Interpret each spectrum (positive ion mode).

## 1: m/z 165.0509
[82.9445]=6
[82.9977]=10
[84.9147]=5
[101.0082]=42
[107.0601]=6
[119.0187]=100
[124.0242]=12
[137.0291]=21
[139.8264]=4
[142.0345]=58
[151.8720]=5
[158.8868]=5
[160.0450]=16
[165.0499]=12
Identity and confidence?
Likely magnesium adduct ion: MgC6H9N2O2+. Estimated probability 0.76. It comes off at 379 s.

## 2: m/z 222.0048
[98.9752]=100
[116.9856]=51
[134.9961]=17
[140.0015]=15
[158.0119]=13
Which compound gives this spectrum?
Likely calcium adduct ion: CaC6H9NO4Na+. Estimated probability 0.94. It comes off at 382 s.

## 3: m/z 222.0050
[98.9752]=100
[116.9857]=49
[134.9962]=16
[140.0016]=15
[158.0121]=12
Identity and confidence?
Likely calcium adduct ion: CaC6H9NO4Na+. Estimated probability 0.94. It comes off at 366 s.

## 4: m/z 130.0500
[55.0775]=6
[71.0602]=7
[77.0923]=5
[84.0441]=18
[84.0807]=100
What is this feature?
Likely formula C5H7NO3 ([M+H]+, ion C5H8NO3+). Much of the strong signal is not assigned to this ion. It comes off at 363 s.

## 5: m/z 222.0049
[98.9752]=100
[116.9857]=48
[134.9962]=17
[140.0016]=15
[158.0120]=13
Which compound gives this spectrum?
Likely calcium adduct ion: CaC6H9NO4Na+. Estimated probability 0.94. It comes off at 361 s.

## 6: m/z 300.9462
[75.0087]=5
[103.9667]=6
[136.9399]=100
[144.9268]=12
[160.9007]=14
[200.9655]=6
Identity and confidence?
Likely salt cluster ion: C6H9O6Na2K2+. This scan alone may not settle the call. Estimated probability 0.95. It comes off at 363 s.

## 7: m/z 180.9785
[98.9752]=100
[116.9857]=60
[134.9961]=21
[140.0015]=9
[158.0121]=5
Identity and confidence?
Reads as inorganic or metal-containing ion. Estimated probability 0.80. It comes off at 371 s.

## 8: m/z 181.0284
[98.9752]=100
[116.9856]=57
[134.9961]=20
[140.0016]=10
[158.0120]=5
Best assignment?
Likely calcium adduct ion: CaC6H9N2O2+. Estimated probability 0.89. It comes off at 383 s.

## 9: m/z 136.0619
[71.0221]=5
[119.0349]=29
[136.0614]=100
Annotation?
Ion formula C5H6N5+; adduct and structure open. This scan alone may not settle the call. Estimated probability 0.98. It comes off at 360 s.
Peak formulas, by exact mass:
- 136.0614: C5H6N5+ (precursor)
- 119.0349: C5H3N4+ loss of NH3

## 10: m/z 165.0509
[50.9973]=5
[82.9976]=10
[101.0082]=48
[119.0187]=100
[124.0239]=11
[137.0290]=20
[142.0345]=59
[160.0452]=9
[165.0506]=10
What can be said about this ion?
Likely magnesium adduct ion: MgC6H9N2O2+. Estimated probability 0.76. It comes off at 358 s.

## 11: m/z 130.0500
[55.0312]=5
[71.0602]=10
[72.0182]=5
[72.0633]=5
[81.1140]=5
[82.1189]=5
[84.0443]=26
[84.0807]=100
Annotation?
Likely formula C5H7NO3 ([M+H]+, ion C5H8NO3+). Much of the strong signal is not assigned to this ion. It comes off at 357 s.

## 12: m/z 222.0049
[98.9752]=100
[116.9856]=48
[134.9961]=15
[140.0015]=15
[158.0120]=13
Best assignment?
Likely calcium adduct ion: CaC6H9NO4Na+. Estimated probability 0.94. It comes off at 371 s.

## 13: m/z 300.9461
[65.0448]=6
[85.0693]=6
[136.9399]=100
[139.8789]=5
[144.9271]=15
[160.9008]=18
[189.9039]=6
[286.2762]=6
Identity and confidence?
Likely salt cluster ion: C6H9O6Na2K2+. This scan alone may not settle the call. Estimated probability 0.95. It comes off at 373 s.

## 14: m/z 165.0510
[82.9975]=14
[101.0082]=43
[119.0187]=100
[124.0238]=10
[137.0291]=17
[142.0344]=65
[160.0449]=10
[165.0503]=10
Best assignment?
Likely magnesium adduct ion: MgC6H9N2O2+. Estimated probability 0.65. It comes off at 368 s.

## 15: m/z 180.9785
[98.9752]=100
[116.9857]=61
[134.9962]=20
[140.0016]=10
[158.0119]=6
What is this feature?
Reads as inorganic or metal-containing ion. Estimated probability 0.80. It comes off at 377 s.

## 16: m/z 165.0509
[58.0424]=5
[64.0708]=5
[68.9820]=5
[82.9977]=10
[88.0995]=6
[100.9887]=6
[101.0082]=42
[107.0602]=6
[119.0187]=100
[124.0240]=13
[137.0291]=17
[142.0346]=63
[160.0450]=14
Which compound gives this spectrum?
Likely magnesium adduct ion: MgC6H9N2O2+. Estimated probability 0.76. It comes off at 373 s.

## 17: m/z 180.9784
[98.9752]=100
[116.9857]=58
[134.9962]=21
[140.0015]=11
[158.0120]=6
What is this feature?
Reads as inorganic or metal-containing ion. Estimated probability 0.80. It comes off at 382 s.

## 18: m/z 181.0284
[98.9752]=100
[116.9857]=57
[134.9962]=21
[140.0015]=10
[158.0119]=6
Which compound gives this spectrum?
Likely calcium adduct ion: CaC6H9N2O2+. Estimated probability 0.89. It comes off at 362 s.

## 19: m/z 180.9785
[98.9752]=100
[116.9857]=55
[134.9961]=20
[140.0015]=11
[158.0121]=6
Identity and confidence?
Reads as inorganic or metal-containing ion. Estimated probability 0.80. It comes off at 366 s.

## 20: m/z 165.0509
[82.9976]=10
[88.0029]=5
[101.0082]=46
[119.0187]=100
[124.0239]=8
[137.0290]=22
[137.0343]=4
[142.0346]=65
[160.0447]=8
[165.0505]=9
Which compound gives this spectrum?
Likely magnesium adduct ion: MgC6H9N2O2+. Estimated probability 0.76. It comes off at 363 s.

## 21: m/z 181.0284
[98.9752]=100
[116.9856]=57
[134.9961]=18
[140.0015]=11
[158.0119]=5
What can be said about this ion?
Likely calcium adduct ion: CaC6H9N2O2+. Estimated probability 0.89. It comes off at 378 s.

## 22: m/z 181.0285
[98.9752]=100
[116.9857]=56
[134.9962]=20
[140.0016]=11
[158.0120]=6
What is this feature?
Likely calcium adduct ion: CaC6H9N2O2+. Estimated probability 0.89. It comes off at 367 s.

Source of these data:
Mass spectrometer: Thermo Fusion
Material: metabolite standards
Run type: standard
Method: positive ion mode
Dataset: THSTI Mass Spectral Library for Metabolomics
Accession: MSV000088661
